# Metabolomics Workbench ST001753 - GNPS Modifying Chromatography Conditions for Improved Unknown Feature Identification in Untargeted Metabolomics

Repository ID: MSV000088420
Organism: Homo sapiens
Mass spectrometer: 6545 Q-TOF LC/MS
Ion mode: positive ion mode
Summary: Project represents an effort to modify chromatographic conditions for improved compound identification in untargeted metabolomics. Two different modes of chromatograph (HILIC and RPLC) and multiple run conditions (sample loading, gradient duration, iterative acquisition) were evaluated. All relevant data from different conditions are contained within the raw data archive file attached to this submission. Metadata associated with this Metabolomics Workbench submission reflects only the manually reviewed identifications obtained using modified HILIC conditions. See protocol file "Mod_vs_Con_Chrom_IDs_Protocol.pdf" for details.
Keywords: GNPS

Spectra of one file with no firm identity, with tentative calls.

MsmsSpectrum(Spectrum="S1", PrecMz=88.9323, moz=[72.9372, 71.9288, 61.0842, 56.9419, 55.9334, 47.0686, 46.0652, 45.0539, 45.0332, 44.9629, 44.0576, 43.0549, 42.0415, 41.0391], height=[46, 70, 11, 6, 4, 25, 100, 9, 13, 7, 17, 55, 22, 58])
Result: Probably not a sample metabolite as such: iron adduct ion, FeHO2+. Estimated probability 0.97.

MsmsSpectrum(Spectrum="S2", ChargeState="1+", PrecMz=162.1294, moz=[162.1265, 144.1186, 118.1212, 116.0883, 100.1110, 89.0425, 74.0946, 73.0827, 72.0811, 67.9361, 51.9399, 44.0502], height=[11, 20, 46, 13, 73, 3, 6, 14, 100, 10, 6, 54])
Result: Precursor loses H2O to 144.1186, C2H6O to 116.0883. By mass alone: 100.1110 C6H14N+, 72.0811 C4H10N+, 44.0502 C2H6N+. No confident formula. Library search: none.

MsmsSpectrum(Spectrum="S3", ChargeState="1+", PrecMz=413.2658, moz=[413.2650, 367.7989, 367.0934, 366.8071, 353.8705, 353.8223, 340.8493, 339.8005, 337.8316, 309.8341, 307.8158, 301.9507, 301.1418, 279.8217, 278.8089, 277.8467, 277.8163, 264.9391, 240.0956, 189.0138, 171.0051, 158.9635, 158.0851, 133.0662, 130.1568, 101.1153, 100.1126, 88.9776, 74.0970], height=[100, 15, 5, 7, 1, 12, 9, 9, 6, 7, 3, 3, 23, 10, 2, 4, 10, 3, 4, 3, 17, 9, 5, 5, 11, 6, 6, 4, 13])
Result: Tentative composition C24H38NaO4+.

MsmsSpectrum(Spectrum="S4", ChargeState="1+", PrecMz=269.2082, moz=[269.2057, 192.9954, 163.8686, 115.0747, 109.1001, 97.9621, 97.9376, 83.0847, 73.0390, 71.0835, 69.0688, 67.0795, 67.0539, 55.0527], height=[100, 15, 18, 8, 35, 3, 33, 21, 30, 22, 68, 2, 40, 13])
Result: By mass alone: 109.1001 C8H13+, 69.0688 C5H9+, 67.0539 C5H7+. No confident formula. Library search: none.

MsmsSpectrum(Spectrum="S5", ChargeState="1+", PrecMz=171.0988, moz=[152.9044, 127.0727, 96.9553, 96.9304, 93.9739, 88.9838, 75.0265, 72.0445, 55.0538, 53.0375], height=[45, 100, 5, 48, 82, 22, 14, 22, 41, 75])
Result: No confident formula. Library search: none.

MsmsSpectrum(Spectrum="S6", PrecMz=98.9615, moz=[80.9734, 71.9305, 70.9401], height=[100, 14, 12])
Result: Likely inorganic or metal-containing ion. Estimated probability 0.80.

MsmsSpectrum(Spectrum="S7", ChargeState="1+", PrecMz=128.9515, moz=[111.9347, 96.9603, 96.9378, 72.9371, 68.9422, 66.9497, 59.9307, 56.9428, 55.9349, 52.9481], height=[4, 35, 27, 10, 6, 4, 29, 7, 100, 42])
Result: Likely inorganic or metal-containing ion. Estimated probability 0.80.

MsmsSpectrum(Spectrum="S8", ChargeState="1+", PrecMz=102.1278, moz=[102.1273, 74.0966, 73.9386, 72.0807, 59.0745, 58.0655, 57.0695, 46.0655, 46.0291, 44.0499, 42.0337, 41.0394], height=[47, 51, 8, 22, 3, 100, 9, 47, 6, 13, 5, 5], annotation=["C6H16N+ (precursor)", "C4H12N+", "", "C4H10N+", "", "C3H8N+", "C4H9+", "C2H8N+", "", "C2H6N+", "", "C3H5+"])
Result: Likely Triethylamine, CCN(CC)CC (C6H15N, [M+H]+). Estimated probability 0.80.
Structure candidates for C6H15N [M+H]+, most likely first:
  Triethylamine, CCN(CC)CC 0.80
  something else 0.20

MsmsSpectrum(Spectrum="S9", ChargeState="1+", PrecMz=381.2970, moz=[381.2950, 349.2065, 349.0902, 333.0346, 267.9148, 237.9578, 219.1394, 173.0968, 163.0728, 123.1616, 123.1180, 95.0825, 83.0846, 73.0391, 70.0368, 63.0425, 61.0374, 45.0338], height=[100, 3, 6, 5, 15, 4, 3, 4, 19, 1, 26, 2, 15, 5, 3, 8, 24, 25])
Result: By mass alone: 83.0846 C6H11+, 73.0391 C2H5N2O+, 45.0338 C2H5O+. No confident formula. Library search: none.

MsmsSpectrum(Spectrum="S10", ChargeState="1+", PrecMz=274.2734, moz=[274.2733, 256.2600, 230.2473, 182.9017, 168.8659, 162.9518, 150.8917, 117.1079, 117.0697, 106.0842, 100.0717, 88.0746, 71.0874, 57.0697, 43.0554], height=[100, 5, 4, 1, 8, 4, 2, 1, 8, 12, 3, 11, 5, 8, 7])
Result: C16H36NO2+; most likely C16H35NO2 as [M+H]+. No structure assigned.

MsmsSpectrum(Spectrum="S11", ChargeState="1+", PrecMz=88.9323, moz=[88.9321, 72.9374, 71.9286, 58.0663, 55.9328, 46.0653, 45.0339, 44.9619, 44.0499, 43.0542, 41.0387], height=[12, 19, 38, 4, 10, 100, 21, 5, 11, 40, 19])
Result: Probably not a sample metabolite as such: iron adduct ion, FeHO2+. Estimated probability 0.97.

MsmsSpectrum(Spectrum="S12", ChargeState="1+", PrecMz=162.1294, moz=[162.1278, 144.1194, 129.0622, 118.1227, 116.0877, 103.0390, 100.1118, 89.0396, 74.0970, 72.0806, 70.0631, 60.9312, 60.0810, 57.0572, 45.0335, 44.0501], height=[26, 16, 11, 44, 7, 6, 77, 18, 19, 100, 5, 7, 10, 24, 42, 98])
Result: Precursor loses H2O to 144.1194. By mass alone: 100.1118 C6H14N+, 72.0806 C4H10N+, 60.0810 C3H10N+, 44.0501 C2H6N+. No confident formula. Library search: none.

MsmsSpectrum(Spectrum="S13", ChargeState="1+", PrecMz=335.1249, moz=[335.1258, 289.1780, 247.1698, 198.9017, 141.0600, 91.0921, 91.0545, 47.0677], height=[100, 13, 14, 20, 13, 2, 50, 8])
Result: Tentatively Benzyl butyl phthalate, CCCCOC(=O)c1ccccc1C(=O)OCc1ccccc1 or a related isomer (C19H20O4, [M+Na]+).

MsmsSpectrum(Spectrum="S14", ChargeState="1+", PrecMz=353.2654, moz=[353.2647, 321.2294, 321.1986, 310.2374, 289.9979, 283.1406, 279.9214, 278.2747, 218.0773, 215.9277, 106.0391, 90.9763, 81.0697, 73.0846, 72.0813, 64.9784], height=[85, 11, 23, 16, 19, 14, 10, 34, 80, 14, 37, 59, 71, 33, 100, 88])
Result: By mass alone: 106.0391 C5H4N3+, 81.0697 C6H9+, 72.0813 C4H10N+. No confident formula. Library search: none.

MsmsSpectrum(Spectrum="S15", ChargeState="1+", PrecMz=102.1278, moz=[102.1281, 74.0970, 74.0604, 72.0809, 58.0654, 57.0696, 46.0654, 46.0293, 44.0499, 41.0388], height=[65, 56, 4, 23, 100, 9, 59, 6, 14, 13], annotation=["C6H16N+ (precursor)", "C4H12N+", "", "C4H10N+", "C3H8N+", "C4H9+", "C2H8N+", "", "C2H6N+", "C3H5+"])
Result: Likely Triethylamine, CCN(CC)CC (C6H15N, [M+H]+). Estimated probability 0.80.
Structure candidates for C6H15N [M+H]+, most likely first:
  Triethylamine, CCN(CC)CC 0.80
  something else 0.20

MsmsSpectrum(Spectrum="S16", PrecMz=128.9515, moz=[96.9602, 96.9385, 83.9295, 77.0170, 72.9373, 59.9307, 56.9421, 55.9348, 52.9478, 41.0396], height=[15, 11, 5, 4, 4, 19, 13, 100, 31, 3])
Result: Likely inorganic or metal-containing ion. Estimated probability 0.80.
